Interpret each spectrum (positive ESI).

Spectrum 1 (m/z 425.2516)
strong (>30%): 425.253 [C21H38NaO7+ precursor]
medium (5-30%): 59.050 [C3H7O+] 105.034 [C7H5O+] 163.076 [C10H11O2+]
weak (<5%): 55.055 [C4H7+] 57.034 [C3H5O+] 67.055 [C5H7+] 69.070 [C5H9+] 71.086 [C5H11+] 81.070 [C6H9+] 83.086 [C6H11+] 95.049 [C6H7O+] 95.086 [C7H11+] 99.044 [C5H7O2+] 99.081 [C6H11O+] 106.037 107.086 [C8H11+] 109.065 [C7H9O+] 109.101 [C8H13+] 117.091 [C6H13O2+] 121.101 [C9H13+] 123.081 [C8H11O+] 123.117 [C9H15+] 125.096 [C8H13O+] 164.079 191.060 197.012 229.076 258.101 259.104 267.068 269.137 295.156 325.161 [C15H26NaO6+] 370.201 389.244
Call: Best ion formula, uncertain: C21H38NaO7+. Another ion of the same compound would help confirm this. tR 179 s.

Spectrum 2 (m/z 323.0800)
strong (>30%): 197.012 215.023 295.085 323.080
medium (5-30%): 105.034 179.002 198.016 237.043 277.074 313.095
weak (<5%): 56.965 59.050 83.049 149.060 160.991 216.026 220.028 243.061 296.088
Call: Reads as metal adduct ion. A better scan would help confirm this. tR 181 s.

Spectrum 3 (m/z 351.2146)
strong (>30%): 351.215 [C18H32NaO5+ precursor]
medium (5-30%): 81.070 [C6H9+] 89.060 93.070 [C7H9+] 95.086 [C7H11+] 99.044 [C5H7O2+] 101.060 [C5H9O2+] 105.034 [C7H5O+] 107.086 [C8H11+] 109.101 [C8H13+] 111.080 [C7H11O+] 113.060 [C6H9O2+] 121.101 [C9H13+] 125.096 [C8H13O+] 135.117 [C10H15+] 149.060 [C9H9O2+] 149.096 [C10H13O+] 155.071 [C8H11O3+] 163.133 [C8H19O3+] 173.081 [C8H13O4+] 217.107 [C10H17O5+] 317.196 333.206 [C18H30NaO4+ loss of H2O]
weak (<5%): 67.055 [C5H7+] 83.086 [C6H11+] 85.065 [C5H9O+] 109.065 [C7H9O+] 119.085 [C9H11+] 123.080 [C8H11O+] 137.096 [C9H13O+] 145.122 [C8H17O2+] 147.117 [C11H15+] 163.112 [C11H15O+] 183.102 [C10H15O3+] 209.118 [C12H17O3+] 315.195
Call: Ion C18H32NaO5+, likely [M+Na]+ of C18H32O5; structure open. tR 182 s.

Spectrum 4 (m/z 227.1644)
strong (>30%): 71.049 [C4H7O+] 95.086 [C7H11+] 109.101 [C8H13+] 149.133 [C11H17+ loss of C2H6O3] 167.143 [C11H19O+ loss of C2H4O2]
medium (5-30%): 55.055 [C4H7+] 57.034 [C3H5O+] 67.055 [C5H7+] 69.070 [C5H9+] 81.070 [C6H9+] 83.086 [C6H11+] 85.065 [C5H9O+] 93.070 [C7H9+] 97.065 [C6H9O+] 97.101 [C7H13+] 99.044 [C5H7O2+] 99.081 [C6H11O+] 105.034 [C7H5O+] 107.086 [C8H11+] 111.081 [C7H11O+] 121.101 [C9H13+] 123.081 [C8H11O+] 123.117 [C9H15+] 125.096 [C8H13O+] 127.112 [C8H15O+] 133.101 [C10H13+ loss of C3H10O3] 149.060 150.136 151.112 [C10H15O+ loss of C3H8O2] 153.055 168.147 173.133 [C13H17+ loss of 3 H2O] 185.154 [C11H21O2+ loss of C2H2O] 189.112 191.143 [C13H19O+ loss of 2 H2O] 209.154 [C13H21O2+ loss of H2O]
Call: Ion C13H23O3+, likely [M+H]+ of C13H22O3; structure open. tR 182 s.

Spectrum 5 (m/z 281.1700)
strong (>30%): 67.055 [C5H7+] 69.070 [C5H9+] 79.055 [C6H7+] 81.070 [C6H9+] 83.049 [C5H7O+] 91.054 [C7H7+] 93.070 [C7H9+] 95.049 [C6H7O+] 95.086 [C7H11+] 105.034 [C7H5O+] 105.070 [C8H9+] 107.086 [C8H11+] 109.064 [C7H9O+] 119.086 [C9H11+] 123.080 [C8H11O+] 145.101 [C11H13+] 147.117 [C11H15+] 163.075 165.091 247.133 263.129 263.164 [C14H24NaO3+ loss of H2O] 281.173 [C14H26NaO4+ precursor]
medium (5-30%): 57.034 [C3H5O+] 59.050 [C3H7O+] 83.086 [C6H11+] 85.065 [C5H9O+] 97.065 [C6H9O+] 109.101 [C8H13+] 121.101 [C9H13+] 133.101 [C10H13+] 161.133 [C12H17+] 171.117 [C13H15+] 189.091 229.123 245.154
Call: Best ion formula, uncertain: C14H26NaO4+. A better scan would help confirm this. tR 183 s.
Chance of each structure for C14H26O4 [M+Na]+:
0.12 Tetradecanedioic acid, O=C(O)CCCCCCCCCCCCC(=O)O
0.88 not listed

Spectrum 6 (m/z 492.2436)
strong (>30%): 95.049 [C6H7O+] 117.070 [C9H9+] 175.112 [C12H15O+]
medium (5-30%): 91.054 [C7H7+] 105.070 [C8H9+] 118.073 121.065 [C8H9O+] 129.070 [C10H9+] 131.086 [C10H11+] 133.101 [C10H13+] 157.101 [C12H13+] 176.115 235.133 [C14H19O3+] 295.153 [C16H23O5+] 355.176 [C18H27O7+]
weak (<5%): 55.055 59.050 67.055 71.050 [C4H7O+] 79.054 [C6H7+] 83.049 93.070 [C7H9+] 96.052 109.065 119.086 133.065 134.105 142.078 147.080 [C10H11O+] 147.117 158.105 193.122 236.136 335.184 356.179 447.347
Call: Ion C22H38NO11+, likely [M+NH4]+ of C22H34O11; structure open. tR 184 s.

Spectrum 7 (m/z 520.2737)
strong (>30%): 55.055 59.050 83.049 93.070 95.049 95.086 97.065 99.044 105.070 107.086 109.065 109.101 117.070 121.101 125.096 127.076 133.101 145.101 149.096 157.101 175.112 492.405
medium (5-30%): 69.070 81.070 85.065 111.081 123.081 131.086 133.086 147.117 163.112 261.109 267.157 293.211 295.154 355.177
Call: Small ions: 157.101 C12H13+, 147.117 C11H15+, 145.101 C11H13+, 133.101 C10H13+, 131.086 C10H11+, 121.101 C9H13+, 117.070 C9H9+, 109.101 C8H13+, 107.086 C8H11+, 105.070 C8H9+, 95.086 C7H11+, 93.070 C7H9+, 81.070 C6H9+, 69.070 C5H9+, 59.050 C3H7O+, 55.055 C4H7+. tR 184 s.

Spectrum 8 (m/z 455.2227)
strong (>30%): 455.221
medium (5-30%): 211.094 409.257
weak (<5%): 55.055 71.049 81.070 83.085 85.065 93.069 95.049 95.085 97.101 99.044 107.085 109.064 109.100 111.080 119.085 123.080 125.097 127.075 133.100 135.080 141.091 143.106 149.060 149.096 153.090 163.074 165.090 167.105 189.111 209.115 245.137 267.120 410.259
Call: Small ions: 107.085 C8H11+, 97.101 C7H13+, 95.085 C7H11+, 93.069 C7H9+, 81.070 C6H9+. tR 184 s.

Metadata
Species: Homo sapiens
Instrument: Q Exactive
Sample: time: day 2; method: C18 reverse phase, positive ESI, Q Exactive; extract: ethanol-water (9:1); material: oral cavity swab
